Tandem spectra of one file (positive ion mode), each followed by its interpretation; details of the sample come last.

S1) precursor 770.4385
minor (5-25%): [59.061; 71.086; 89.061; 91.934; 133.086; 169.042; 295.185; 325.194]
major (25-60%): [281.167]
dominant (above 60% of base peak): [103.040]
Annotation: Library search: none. Formula: undetermined. By mass alone: 103.040 C4H7O3+, 89.061 C4H9O2+, 71.086 C5H11+, 59.061 C2H7N2+. Often a marker: 89.061 (polyethylene glycol unit); isomers are possible. tR 3.6 min.

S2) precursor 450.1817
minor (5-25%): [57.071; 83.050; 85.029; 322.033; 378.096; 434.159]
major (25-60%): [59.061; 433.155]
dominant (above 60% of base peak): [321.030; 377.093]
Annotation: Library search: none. Tentative formulas, best first: C28H24N3O3+, score 0.74; C20H28N5O5S+, score 0.17. Top candidate: [M+H]+ of C28H23N3O3. Assuming C28H24N3O3+: assigned ions: 433.155 C28H21N2O3+, 377.093 C24H13N2O3+, 85.029 C4H5O2+, 83.050 C5H7O+, 59.061 C2H7N2+, 57.071 C4H9+. Precursor loses NH3 to 433.155. tR 3.7 min.

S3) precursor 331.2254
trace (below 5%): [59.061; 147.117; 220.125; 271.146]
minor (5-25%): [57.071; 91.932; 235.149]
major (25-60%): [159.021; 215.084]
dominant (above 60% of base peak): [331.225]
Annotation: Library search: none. Formula: undetermined. By mass alone: 59.061 C2H7N2+, 57.071 C4H9+. tR 3.7 min.

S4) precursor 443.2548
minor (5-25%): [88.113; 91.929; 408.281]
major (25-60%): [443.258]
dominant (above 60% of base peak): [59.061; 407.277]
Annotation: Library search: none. Formula: undetermined. By mass alone: 88.113 C5H14N+, 59.061 C2H7N2+. tR 3.7 min.

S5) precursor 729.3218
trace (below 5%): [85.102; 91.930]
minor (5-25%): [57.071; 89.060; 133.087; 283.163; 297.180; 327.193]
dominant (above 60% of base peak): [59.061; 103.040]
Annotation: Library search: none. Formula: undetermined. By mass alone: 103.040 C4H7O3+, 89.060 C4H9O2+, 59.061 C2H7N2+, 57.071 C4H9+. tR 3.7 min.

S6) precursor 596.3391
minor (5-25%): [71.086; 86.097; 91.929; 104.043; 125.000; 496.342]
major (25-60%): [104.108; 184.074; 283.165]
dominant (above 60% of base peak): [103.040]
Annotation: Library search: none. Formula: undetermined. By mass alone: 104.108 C5H14NO+, 103.040 C4H7O3+, 86.097 C5H12N+, 71.086 C5H11+. Often a marker: 104.108 (choline); isomers are possible. tR 3.9 min.

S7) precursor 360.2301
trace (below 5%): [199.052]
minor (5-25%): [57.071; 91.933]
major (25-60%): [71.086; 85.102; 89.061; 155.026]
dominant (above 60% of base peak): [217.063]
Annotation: Likely formula C19H31ClO3 ([M+NH4]+, ion C19H35ClNO3+). (p = 0.78). tR 4.0 min.
Peaks: m/z 57.071 C4H9+; m/z 71.086 C5H11+; m/z 85.102 C6H13+; m/z 155.026 C8H8ClO+; m/z 217.063 C10H14ClO3+

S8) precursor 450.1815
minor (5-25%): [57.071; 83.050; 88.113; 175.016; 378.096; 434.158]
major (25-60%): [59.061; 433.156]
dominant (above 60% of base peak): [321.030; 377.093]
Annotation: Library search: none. Tentative formulas, best first: C28H24N3O3+, score 0.67; C20H28N5O5S+, score 0.18. Top candidate: [M+H]+ of C28H23N3O3. Assuming C28H24N3O3+: fragments: 433.156 C28H21N2O3+, 377.093 C24H13N2O3+, 83.050 C5H7O+, 59.061 C2H7N2+, 57.071 C4H9+. Precursor loses NH3 to 433.156. tR 4.0 min.

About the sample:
Species: Homo sapiens
Acquired on: Q-Exactive
Preparation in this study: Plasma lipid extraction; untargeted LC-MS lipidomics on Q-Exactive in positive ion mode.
Clinical group: early-stage lung cancer
Method: positive mode LC-MS, Q-Exactive
Material: plasma
Study: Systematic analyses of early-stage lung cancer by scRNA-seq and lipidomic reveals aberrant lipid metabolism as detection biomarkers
